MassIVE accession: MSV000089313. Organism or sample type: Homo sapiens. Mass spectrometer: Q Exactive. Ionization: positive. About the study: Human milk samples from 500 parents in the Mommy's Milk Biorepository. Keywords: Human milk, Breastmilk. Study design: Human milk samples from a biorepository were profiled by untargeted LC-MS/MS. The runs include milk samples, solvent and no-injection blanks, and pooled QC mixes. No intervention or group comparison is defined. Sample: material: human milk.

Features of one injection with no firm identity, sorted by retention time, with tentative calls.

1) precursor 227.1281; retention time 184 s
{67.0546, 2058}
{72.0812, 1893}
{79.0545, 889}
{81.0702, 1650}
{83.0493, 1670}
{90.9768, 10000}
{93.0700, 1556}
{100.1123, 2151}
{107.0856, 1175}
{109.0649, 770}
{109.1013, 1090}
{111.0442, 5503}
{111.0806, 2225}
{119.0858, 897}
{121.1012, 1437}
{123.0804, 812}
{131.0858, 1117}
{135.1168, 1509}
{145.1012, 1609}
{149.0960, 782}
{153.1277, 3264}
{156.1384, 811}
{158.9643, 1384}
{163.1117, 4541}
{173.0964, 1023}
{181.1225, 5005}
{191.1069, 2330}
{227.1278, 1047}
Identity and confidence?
The ion is C12H19O4+. Possibly formed in the source. (p = 1.00).
Peak formulas, by exact mass: 227.1278 = C12H19O4+ (precursor) | 191.1069 = C12H15O2+ | 181.1225 = C11H17O2+ | 173.0964 = C12H13O+ | 163.1117 = C11H15O+ | 153.1277 = C10H17O+ | 149.0960 = C10H13O+ | 145.1012 = C11H13+ | 135.1168 = C10H15+ | 131.0858 = C10H11+ | 123.0804 = C8H11O+ | 121.1012 = C9H13+ | 119.0858 = C9H11+ | 111.0806 = C7H11O+ | 111.0442 = C6H7O2+ | 109.1013 = C8H13+ | 109.0649 = C7H9O+ | 107.0856 = C8H11+ | 93.0700 = C7H9+ | 83.0493 = C5H7O+ | 81.0702 = C6H9+ | 79.0545 = C6H7+ | 67.0546 = C5H7+

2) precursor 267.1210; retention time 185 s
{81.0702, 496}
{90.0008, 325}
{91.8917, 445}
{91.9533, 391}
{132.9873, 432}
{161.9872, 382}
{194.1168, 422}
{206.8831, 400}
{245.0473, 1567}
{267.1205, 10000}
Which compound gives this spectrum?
Tentative composition C12H20NaO5+. Another ion of the same compound would help confirm this.

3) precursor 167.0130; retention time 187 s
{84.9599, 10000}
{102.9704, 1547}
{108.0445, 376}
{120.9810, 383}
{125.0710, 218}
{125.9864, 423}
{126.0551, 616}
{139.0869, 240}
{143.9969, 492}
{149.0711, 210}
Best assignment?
Reads as calcium adduct ion (CaC5H7N2O2+). (p = 0.65)

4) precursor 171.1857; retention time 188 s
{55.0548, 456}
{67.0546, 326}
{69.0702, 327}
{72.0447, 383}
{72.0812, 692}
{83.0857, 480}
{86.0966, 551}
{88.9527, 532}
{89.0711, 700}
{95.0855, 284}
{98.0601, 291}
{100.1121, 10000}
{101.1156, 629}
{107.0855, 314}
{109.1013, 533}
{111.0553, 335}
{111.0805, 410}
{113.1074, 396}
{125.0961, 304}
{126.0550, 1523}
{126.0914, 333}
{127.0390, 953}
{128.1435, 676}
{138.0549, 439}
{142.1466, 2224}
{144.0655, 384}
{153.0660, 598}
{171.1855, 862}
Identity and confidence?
Likely formula C10H22N2 ([M+H]+, ion C10H23N2+). (p = 0.89).
Peak formulas, by exact mass: 171.1855 = C10H23N2+ (precursor) | 128.1435 = C8H18N+ | 100.1121 = C6H14N+ | 86.0966 = C5H12N+ | 83.0857 = C6H11+ | 72.0812 = C4H10N+ | 55.0548 = C4H7+

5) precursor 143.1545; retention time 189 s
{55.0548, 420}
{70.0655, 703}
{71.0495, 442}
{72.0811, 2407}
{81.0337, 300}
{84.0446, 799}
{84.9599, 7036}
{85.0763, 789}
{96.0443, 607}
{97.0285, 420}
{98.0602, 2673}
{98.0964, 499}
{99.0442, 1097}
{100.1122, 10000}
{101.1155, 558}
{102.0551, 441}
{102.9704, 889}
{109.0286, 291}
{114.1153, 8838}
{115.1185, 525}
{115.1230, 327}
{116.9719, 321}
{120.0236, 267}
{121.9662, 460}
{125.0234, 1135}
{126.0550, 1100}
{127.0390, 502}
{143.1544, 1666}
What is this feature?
Likely formula C8H18N2 ([M+H]+, ion C8H19N2+). (p = 0.81).
Peak formulas, by exact mass: 143.1544 = C8H19N2+ (precursor) | 100.1122 = C6H14N+ | 98.0964 = C6H12N+ | 85.0763 = C4H9N2+ | 72.0811 = C4H10N+ | 70.0655 = C4H8N+ | 55.0548 = C4H7+

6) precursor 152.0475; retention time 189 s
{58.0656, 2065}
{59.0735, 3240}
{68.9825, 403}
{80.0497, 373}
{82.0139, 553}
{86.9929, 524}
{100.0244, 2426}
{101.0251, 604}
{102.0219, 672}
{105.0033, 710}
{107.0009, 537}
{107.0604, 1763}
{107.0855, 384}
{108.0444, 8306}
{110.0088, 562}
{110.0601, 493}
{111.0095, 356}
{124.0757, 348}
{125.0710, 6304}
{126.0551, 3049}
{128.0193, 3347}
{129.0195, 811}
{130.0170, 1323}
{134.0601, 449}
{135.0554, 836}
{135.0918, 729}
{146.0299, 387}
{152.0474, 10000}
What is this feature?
Small ions: 108.0444 C6H6NO+, 58.0656 C3H8N+. No formula scored well. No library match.

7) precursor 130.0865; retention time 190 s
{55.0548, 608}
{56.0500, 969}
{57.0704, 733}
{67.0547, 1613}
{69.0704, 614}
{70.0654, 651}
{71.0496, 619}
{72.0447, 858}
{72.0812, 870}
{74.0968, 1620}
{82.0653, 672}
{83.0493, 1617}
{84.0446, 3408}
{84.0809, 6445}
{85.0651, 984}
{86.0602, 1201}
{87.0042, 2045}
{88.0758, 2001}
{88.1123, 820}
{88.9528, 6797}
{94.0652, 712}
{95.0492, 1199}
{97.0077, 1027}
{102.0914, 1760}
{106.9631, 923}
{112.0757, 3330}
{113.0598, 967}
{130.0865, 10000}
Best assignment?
Likely formula C6H11NO2 ([M+H]+, ion C6H12NO2+). (p = 0.80).
Peak formulas, by exact mass: 130.0865 = C6H12NO2+ (precursor) | 113.0598 = C6H9O2+ | 112.0757 = C6H10NO+ | 102.0914 = C5H12NO+ | 95.0492 = C6H7O+ | 94.0652 = C6H8N+ | 88.0758 = C4H10NO+ | 86.0602 = C4H8NO+ | 85.0651 = C5H9O+ | 84.0809 = C5H10N+ | 84.0446 = C4H6NO+ | 83.0493 = C5H7O+ | 82.0653 = C5H8N+ | 74.0968 = C4H12N+ | 72.0812 = C4H10N+ | 72.0447 = C3H6NO+ | 71.0496 = C4H7O+ | 70.0654 = C4H8N+ | 69.0704 = C5H9+ | 67.0547 = C5H7+ | 57.0704 = C4H9+ | 56.0500 = C3H6N+ | 55.0548 = C4H7+

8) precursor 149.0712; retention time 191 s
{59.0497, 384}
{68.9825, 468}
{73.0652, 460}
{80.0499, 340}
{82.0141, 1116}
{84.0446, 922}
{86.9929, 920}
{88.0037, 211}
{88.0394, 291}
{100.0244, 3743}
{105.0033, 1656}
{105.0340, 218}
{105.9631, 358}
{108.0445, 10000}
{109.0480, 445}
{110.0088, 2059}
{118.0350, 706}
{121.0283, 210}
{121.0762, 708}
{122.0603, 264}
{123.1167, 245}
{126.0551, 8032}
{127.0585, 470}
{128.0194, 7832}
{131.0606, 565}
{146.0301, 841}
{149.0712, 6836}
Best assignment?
Tentative composition C8H9N2O+. A better scan would help confirm this. Some main peaks are unassigned, so the spectrum may be mixed.

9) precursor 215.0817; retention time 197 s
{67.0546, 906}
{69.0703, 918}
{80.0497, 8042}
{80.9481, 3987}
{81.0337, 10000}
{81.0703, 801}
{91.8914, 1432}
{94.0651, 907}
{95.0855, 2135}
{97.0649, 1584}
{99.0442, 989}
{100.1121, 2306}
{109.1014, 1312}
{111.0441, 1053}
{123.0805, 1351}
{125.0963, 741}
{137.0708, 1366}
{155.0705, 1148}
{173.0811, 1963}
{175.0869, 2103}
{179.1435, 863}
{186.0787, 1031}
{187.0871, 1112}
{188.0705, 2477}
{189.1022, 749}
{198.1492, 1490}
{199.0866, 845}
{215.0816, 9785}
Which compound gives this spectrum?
The ion is C12H11N2O2+. A better scan would help confirm this. (p = 0.96).
Peak formulas, by exact mass: 215.0816 = C12H11N2O2+ (precursor) | 188.0705 = C11H10NO2+ | 187.0871 = C11H11N2O+ | 186.0787 = C11H10N2O+• | 111.0441 = C6H7O2+ | 99.0442 = C5H7O2+ | 94.0651 = C6H8N+ | 81.0337 = C5H5O+ | 80.0497 = C5H6N+ | 67.0546 = C5H7+

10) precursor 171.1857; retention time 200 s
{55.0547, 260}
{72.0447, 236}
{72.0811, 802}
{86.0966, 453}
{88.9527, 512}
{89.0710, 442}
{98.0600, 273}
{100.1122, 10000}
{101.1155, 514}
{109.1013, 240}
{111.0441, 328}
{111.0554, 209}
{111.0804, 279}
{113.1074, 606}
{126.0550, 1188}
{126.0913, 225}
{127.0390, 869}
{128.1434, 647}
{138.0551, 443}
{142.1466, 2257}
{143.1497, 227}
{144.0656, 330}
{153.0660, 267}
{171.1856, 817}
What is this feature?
Likely formula C10H22N2 ([M+H]+, ion C10H23N2+). (p = 0.89).
Peak formulas, by exact mass: 171.1856 = C10H23N2+ (precursor) | 128.1434 = C8H18N+ | 113.1074 = C6H13N2+ | 100.1122 = C6H14N+ | 86.0966 = C5H12N+ | 72.0811 = C4H10N+

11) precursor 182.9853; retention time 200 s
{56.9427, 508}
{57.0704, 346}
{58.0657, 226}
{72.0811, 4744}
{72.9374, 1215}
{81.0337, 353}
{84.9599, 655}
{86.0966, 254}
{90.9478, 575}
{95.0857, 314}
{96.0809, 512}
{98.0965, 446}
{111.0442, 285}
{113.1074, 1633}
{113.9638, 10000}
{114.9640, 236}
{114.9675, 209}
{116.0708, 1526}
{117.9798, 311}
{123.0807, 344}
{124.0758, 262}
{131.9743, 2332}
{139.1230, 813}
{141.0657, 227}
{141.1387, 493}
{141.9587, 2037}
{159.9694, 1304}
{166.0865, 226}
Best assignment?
Reads as inorganic or metal-containing ion. (p = 0.80)

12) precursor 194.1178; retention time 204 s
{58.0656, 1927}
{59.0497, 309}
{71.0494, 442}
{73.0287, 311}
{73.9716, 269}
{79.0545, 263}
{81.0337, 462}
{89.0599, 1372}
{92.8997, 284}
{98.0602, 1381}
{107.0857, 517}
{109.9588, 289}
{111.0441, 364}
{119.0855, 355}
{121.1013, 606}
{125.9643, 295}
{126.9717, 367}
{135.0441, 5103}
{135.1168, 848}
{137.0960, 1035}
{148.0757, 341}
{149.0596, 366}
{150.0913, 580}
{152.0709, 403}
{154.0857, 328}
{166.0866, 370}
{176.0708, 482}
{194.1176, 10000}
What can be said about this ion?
Likely formula C11H15NO2 ([M+H]+, ion C11H16NO2+). (p = 0.85).
Peak formulas, by exact mass: 194.1176 = C11H16NO2+ (precursor) | 166.0866 = C9H12NO2+ | 154.0857 = C8H12NO2+ | 152.0709 = C8H10NO2+ | 150.0913 = C9H12NO+ | 149.0596 = C9H9O2+ | 148.0757 = C9H10NO+ | 137.0960 = C9H13O+ | 135.1168 = C10H15+ | 135.0441 = C8H7O2+ | 121.1013 = C9H13+ | 119.0855 = C9H11+ | 111.0441 = C6H7O2+ | 107.0857 = C8H11+ | 98.0602 = C5H8NO+ | 81.0337 = C5H5O+ | 79.0545 = C6H7+ | 73.0287 = C3H5O2+ | 71.0494 = C4H7O+ | 59.0497 = C3H7O+ | 58.0656 = C3H8N+
Structure candidates, most likely first: 3,4-Methylenedioxy-N-methylamphetamine (MDMA), CNC(C)Cc1ccc2c(c1)OCO2 as [M+H]+ (46%) | (4-carboxyphenyl)methyl-trimethylazanium, C[N+](C)(C)Cc1ccc(C(=O)O)cc1 as [M]+ (4%) | 1,3-Benzodioxolylbutanamine, CCC(N)Cc1ccc2c(c1)OCO2 as [M+H]+ (3%) | other (47%)

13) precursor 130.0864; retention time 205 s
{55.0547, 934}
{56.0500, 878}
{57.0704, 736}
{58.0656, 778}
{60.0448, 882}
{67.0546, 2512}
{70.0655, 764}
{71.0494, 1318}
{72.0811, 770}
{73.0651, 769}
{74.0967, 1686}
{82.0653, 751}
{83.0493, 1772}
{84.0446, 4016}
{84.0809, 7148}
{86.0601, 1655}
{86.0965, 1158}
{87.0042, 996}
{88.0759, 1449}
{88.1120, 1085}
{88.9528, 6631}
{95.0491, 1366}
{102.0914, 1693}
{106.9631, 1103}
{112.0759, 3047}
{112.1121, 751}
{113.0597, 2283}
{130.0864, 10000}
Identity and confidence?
Likely formula C6H11NO2 ([M+H]+, ion C6H12NO2+). (p = 0.80).
Peak formulas, by exact mass: 130.0864 = C6H12NO2+ (precursor) | 113.0597 = C6H9O2+ | 112.0759 = C6H10NO+ | 102.0914 = C5H12NO+ | 95.0491 = C6H7O+ | 88.0759 = C4H10NO+ | 86.0965 = C5H12N+ | 86.0601 = C4H8NO+ | 84.0809 = C5H10N+ | 84.0446 = C4H6NO+ | 83.0493 = C5H7O+ | 82.0653 = C5H8N+ | 74.0967 = C4H12N+ | 73.0651 = C4H9O+ | 72.0811 = C4H10N+ | 71.0494 = C4H7O+ | 70.0655 = C4H8N+ | 67.0546 = C5H7+ | 60.0448 = C2H6NO+ | 58.0656 = C3H8N+ | 57.0704 = C4H9+ | 56.0500 = C3H6N+ | 55.0547 = C4H7+

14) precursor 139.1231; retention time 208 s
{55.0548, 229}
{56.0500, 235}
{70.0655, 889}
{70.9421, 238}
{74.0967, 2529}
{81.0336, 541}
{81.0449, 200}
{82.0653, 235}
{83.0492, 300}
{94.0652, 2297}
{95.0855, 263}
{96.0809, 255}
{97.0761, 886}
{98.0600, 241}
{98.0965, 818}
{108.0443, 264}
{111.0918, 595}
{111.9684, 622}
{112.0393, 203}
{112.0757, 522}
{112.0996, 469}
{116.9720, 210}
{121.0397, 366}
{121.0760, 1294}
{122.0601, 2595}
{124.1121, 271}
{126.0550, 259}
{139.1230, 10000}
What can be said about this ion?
Tentative composition C8H15N2+. (p = 0.85).
Peak formulas, by exact mass: 139.1230 = C8H15N2+ (precursor) | 111.0918 = C6H11N2+ | 98.0965 = C6H12N+ | 97.0761 = C5H9N2+ | 96.0809 = C6H10N+ | 95.0855 = C7H11+ | 94.0652 = C6H8N+ | 82.0653 = C5H8N+ | 81.0449 = C4H5N2+ | 74.0967 = C4H12N+ | 70.0655 = C4H8N+ | 56.0500 = C3H6N+ | 55.0548 = C4H7+

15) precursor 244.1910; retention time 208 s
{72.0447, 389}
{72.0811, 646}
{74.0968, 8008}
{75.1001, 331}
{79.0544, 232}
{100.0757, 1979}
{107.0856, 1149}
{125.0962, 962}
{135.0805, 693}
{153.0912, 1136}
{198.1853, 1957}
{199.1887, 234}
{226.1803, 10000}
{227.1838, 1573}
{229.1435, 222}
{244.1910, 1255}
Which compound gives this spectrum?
Tentatively 9-(diethylamino)-9-oxononanoic acid, CCN(CC)C(=O)CCCCCCCC(=O)O (C13H25NO3, [M+H]+). (p = 0.67).
Peak formulas, by exact mass: 244.1910 = C13H26NO3+ (precursor) | 226.1803 = C13H24NO2+ | 198.1853 = C12H24NO+ | 125.0962 = C8H13O+ | 107.0856 = C8H11+ | 100.0757 = C5H10NO+ | 74.0968 = C4H12N+ | 72.0811 = C4H10N+
Structure candidates for C13H25NO3 [M+H]+, most likely first: 9-(diethylamino)-9-oxononanoic acid, CCN(CC)C(=O)CCCCCCCC(=O)O (67%) | other (33%)

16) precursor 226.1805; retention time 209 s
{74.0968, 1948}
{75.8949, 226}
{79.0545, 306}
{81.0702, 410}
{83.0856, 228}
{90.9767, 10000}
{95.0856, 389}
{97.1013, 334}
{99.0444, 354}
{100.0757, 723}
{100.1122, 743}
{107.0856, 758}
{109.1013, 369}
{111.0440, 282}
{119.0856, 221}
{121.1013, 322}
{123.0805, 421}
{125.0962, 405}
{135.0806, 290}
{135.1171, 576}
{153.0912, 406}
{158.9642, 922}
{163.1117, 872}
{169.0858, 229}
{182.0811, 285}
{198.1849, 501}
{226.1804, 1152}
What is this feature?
The ion is C13H24NO2+. A better scan would help confirm this. Some main peaks are unassigned, so the spectrum may be mixed.

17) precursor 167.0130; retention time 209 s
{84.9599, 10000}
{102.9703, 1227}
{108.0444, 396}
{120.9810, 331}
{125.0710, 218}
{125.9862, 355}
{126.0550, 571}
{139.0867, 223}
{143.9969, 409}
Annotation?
Reads as calcium adduct ion (CaC5H7N2O2+). (p = 0.65)

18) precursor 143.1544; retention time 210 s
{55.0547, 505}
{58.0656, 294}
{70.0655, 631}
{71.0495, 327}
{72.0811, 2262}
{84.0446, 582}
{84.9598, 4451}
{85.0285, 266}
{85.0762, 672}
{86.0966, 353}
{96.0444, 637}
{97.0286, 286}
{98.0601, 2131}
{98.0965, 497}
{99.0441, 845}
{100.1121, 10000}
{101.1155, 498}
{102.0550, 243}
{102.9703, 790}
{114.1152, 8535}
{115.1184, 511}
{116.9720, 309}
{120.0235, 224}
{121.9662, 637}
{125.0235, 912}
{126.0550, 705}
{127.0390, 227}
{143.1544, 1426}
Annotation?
Likely formula C8H18N2 ([M+H]+, ion C8H19N2+). (p = 0.81).
Peak formulas, by exact mass: 143.1544 = C8H19N2+ (precursor) | 100.1121 = C6H14N+ | 98.0965 = C6H12N+ | 85.0762 = C4H9N2+ | 72.0811 = C4H10N+ | 70.0655 = C4H8N+ | 55.0547 = C4H7+

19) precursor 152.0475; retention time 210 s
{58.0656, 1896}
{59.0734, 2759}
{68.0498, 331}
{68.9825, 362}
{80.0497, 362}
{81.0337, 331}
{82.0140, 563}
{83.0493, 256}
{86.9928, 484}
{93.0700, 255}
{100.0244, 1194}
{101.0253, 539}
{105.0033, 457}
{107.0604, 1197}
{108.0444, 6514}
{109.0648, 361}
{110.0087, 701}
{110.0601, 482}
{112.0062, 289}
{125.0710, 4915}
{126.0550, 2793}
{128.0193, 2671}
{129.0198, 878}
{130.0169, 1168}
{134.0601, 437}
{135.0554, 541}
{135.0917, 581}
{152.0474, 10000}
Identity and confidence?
Small ions: 108.0444 C6H6NO+, 81.0337 C5H5O+, 80.0497 C5H6N+, 68.0498 C4H6N+, 58.0656 C3H8N+. No formula scored well. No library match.
